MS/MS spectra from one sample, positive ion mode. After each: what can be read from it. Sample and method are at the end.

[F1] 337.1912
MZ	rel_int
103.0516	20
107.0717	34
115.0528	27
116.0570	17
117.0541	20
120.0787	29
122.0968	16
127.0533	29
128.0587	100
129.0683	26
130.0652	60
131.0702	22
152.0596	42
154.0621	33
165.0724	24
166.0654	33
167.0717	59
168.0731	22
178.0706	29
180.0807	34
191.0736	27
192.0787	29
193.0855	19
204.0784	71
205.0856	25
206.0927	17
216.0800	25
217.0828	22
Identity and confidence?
Composition C21H25N2O2+; not identified further. This scan alone may not settle the call. RT = 12.8 min

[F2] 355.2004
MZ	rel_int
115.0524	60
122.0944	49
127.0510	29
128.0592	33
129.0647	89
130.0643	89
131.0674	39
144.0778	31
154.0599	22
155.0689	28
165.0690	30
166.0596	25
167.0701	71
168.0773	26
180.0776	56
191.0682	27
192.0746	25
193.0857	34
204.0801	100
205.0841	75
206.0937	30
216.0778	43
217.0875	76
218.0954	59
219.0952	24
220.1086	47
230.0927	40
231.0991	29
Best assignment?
Likely calcium adduct ion: CaC15H34NO4Na+. Confidence 0.50. RT = 13.0 min

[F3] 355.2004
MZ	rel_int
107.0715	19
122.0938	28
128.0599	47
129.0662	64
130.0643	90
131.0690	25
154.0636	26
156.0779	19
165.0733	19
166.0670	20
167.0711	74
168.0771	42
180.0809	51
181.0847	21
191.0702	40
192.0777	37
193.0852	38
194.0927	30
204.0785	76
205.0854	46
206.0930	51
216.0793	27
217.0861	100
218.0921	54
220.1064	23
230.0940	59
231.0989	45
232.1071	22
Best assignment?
Likely calcium adduct ion: CaC15H34NO4Na+. Confidence 0.50. RT = 12.9 min

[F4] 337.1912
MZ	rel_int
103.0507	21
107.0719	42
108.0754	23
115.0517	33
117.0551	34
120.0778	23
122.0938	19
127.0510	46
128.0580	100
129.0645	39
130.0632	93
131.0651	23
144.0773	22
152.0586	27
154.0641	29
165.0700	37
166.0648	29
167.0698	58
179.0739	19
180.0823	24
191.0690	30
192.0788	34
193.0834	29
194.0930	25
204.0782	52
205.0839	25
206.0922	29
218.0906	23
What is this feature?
Composition C21H25N2O2+; not identified further. This scan alone may not settle the call. Some main peaks are unassigned, so the spectrum may be mixed. RT = 12.9 min

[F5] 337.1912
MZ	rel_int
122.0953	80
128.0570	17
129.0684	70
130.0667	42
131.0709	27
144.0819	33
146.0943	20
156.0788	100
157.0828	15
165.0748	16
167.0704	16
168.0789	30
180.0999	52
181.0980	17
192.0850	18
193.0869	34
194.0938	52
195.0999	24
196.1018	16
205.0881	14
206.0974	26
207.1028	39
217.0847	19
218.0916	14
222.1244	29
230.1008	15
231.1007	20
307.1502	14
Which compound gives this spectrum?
Composition C21H25N2O2+; not identified further. Some main peaks are unassigned, so the spectrum may be mixed. RT = 12.8 min

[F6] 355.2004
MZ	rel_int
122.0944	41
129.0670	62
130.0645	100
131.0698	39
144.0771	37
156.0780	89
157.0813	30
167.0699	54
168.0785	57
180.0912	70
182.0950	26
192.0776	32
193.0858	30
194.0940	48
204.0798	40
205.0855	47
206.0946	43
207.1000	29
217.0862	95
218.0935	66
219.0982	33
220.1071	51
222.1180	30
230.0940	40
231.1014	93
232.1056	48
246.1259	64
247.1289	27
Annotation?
Ion formula probably C21H27N2O3+. Confidence 0.76. RT = 12.9 min.
Peak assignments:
m/z 130.0645 C9H8N+
m/z 167.0699 C9H11O3+
m/z 168.0785 C9H12O3+•
m/z 182.0950 C13H12N+
m/z 192.0776 C11H12O3+•
m/z 193.0858 C11H13O3+
m/z 194.0940 C11H14O3+•
m/z 205.0855 C12H13O3+
m/z 207.1000 C12H15O3+
m/z 218.0935 C13H14O3+•
m/z 231.1014 C14H15O3+
m/z 246.1259 C18H16N+

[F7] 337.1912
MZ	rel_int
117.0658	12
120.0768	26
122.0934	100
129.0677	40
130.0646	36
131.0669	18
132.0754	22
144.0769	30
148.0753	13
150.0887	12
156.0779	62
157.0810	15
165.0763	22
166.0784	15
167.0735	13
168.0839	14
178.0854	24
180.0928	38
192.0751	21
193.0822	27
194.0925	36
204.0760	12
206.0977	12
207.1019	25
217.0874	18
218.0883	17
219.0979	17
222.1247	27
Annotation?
Composition C21H25N2O2+; not identified further. This scan alone may not settle the call. Some main peaks are unassigned, so the spectrum may be mixed. RT = 13.0 min

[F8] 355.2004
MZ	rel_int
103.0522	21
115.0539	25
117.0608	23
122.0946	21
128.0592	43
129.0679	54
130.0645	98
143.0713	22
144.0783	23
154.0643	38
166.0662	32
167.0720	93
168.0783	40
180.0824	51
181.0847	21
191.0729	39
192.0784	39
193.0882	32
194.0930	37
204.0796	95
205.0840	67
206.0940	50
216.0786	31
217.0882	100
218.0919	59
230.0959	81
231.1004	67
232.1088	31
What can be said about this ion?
Likely calcium adduct ion: CaC15H34NO4Na+. Confidence 0.50. RT = 12.8 min

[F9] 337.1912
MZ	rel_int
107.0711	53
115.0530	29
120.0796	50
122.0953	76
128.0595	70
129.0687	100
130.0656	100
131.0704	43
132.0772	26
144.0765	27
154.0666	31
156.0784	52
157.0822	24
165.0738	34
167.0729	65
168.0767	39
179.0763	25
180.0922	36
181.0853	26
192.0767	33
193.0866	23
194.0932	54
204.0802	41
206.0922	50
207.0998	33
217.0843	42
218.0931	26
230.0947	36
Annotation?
Composition C21H25N2O2+; not identified further. Some main peaks are unassigned, so the spectrum may be mixed. RT = 12.8 min

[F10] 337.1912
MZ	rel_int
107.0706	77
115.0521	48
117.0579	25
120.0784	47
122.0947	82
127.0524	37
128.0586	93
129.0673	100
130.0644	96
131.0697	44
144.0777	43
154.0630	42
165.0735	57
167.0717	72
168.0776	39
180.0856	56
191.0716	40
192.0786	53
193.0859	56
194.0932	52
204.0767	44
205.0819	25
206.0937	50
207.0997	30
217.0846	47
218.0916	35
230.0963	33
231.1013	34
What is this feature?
Composition C21H25N2O2+; not identified further. Some main peaks are unassigned, so the spectrum may be mixed. RT = 12.9 min

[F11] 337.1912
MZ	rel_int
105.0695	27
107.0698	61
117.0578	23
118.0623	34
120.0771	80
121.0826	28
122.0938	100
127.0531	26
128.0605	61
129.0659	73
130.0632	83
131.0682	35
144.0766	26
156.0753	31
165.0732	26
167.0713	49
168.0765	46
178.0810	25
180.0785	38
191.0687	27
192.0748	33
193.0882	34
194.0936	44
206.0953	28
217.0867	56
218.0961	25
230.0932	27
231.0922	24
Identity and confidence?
Composition C21H25N2O2+; not identified further. Some main peaks are unassigned, so the spectrum may be mixed. RT = 13.0 min

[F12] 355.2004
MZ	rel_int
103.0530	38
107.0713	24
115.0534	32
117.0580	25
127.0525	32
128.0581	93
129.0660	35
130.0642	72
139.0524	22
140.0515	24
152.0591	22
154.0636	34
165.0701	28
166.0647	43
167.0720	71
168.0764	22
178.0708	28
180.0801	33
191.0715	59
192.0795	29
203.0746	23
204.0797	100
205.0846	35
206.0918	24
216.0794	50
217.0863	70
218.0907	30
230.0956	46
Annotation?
Ion formula probably C21H27N2O3+. Another ion of the same compound would help confirm this. Confidence 0.54. RT = 12.8 min.
Peak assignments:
m/z 103.0530 C8H7+
m/z 115.0534 C9H7+
m/z 129.0660 C5H9N2O2+
m/z 130.0642 C9H8N+
m/z 154.0636 C11H8N+
m/z 165.0701 C13H9+
m/z 166.0647 C12H8N+
m/z 167.0720 C12H9N+•
m/z 180.0801 C13H10N+
m/z 191.0715 C14H9N+•
m/z 192.0795 C14H10N+

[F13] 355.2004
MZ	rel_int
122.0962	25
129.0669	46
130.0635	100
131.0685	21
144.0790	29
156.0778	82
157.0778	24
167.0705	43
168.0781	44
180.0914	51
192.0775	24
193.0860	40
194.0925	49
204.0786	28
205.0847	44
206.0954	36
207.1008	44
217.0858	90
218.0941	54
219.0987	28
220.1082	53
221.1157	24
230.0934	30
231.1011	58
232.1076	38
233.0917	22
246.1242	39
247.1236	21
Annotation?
Ion formula probably C21H27N2O3+. Confidence 0.76. RT = 13.0 min.
Peak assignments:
m/z 122.0962 C8H12N+
m/z 167.0705 C9H11O3+
m/z 168.0781 C9H12O3+•
m/z 192.0775 C11H12O3+•
m/z 193.0860 C11H13O3+
m/z 194.0925 C11H14O3+•
m/z 205.0847 C12H13O3+
m/z 206.0954 C15H12N+
m/z 207.1008 C12H15O3+
m/z 217.0858 C13H13O3+
m/z 220.1082 C13H16O3+•
m/z 221.1157 C13H17O3+
m/z 230.0934 C14H14O3+•
m/z 231.1011 C14H15O3+
m/z 232.1076 C14H16O3+•
m/z 233.0917 C12H13N2O3+
m/z 246.1242 C15H18O3+•

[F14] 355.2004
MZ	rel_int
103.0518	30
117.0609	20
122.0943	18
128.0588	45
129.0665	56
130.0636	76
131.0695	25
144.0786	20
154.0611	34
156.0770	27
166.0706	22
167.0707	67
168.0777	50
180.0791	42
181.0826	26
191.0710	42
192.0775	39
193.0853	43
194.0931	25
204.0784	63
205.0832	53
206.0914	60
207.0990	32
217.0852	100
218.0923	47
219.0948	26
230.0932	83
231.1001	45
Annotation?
Likely calcium adduct ion: CaC15H34NO4Na+. Confidence 0.50. RT = 13.0 min

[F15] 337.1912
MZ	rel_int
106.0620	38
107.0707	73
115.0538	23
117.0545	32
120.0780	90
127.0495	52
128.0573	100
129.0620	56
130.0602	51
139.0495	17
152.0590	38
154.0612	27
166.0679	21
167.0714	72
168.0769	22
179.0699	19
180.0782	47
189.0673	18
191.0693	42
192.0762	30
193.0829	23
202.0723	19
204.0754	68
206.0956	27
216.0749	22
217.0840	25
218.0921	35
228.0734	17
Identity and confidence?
Composition C21H25N2O2+; not identified further. This scan alone may not settle the call. Some main peaks are unassigned, so the spectrum may be mixed. RT = 13.0 min

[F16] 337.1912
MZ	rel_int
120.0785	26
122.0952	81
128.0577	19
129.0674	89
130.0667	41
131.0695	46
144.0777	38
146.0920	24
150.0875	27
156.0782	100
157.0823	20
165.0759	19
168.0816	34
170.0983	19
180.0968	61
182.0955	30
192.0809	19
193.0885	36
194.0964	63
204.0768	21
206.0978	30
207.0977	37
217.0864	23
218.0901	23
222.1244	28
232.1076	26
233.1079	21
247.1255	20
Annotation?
Composition C21H25N2O2+; not identified further. Some main peaks are unassigned, so the spectrum may be mixed. RT = 12.9 min

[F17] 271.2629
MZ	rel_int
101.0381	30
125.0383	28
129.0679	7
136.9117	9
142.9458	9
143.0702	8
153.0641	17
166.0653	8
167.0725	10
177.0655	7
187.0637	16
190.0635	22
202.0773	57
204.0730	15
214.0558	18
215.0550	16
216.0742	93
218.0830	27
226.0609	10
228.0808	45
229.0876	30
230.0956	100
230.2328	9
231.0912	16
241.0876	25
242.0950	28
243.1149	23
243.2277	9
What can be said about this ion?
No formula scored well. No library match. RT = 12.9 min

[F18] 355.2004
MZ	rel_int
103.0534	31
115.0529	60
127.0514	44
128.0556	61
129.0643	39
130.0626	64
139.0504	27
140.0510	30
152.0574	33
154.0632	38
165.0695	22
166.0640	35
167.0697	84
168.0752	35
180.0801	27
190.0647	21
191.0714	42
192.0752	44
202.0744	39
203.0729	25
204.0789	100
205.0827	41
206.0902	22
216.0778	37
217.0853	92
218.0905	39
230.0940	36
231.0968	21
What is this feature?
Likely calcium adduct ion: CaC15H34NO4Na+. Confidence 0.50. RT = 13.0 min

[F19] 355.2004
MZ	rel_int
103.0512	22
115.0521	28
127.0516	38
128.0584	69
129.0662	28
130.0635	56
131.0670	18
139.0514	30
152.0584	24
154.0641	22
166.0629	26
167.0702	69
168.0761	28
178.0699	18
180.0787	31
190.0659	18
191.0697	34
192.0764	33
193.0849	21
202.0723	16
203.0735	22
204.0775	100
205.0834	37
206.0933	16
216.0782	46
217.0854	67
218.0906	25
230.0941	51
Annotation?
Likely calcium adduct ion: CaC15H34NO4Na+. Confidence 0.50. RT = 12.9 min

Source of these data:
Sample origin: Mostuea brunonis
Acquired on: Agilent 6530 QTOF
Preparation in this study: Stem alkaloid extract analysed on an Agilent 6530 QTOF.
This injection: extract: alkaloid extract; material: stem; method: Agilent 6530 QTOF
Dataset: Mostuea brunonis stem alkaloid extract
Accession: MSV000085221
